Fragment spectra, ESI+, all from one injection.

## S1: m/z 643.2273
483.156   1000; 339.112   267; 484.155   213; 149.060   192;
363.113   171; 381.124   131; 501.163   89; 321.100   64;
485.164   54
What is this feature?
Not annotated. Retention 115 s.

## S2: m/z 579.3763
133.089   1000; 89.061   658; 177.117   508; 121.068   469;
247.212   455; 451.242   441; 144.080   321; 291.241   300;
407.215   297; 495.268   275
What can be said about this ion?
By mass alone: 89.061 C4H9O2+. Often a marker: 89.061 (polyethylene glycol unit); isomers are possible. Retention 414 s.

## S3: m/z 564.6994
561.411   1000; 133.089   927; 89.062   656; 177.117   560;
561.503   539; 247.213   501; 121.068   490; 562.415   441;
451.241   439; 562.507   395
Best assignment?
By mass alone: 89.062 C4H9O2+. Often a marker: 89.062 (polyethylene glycol unit); isomers are possible. Retention 415 s.

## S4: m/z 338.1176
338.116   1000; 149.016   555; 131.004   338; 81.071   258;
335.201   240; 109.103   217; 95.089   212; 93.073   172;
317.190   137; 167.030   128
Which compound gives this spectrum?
By mass alone: 109.103 C8H13+, 81.071 C6H9+. Retention 461 s.

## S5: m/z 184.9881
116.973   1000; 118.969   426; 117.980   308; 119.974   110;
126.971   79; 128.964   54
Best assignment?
Reads as inorganic or metal-containing ion. (p = 0.80). Retention 614 s.

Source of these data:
Organism: Homo sapiens
Instrument: maXis
Preparation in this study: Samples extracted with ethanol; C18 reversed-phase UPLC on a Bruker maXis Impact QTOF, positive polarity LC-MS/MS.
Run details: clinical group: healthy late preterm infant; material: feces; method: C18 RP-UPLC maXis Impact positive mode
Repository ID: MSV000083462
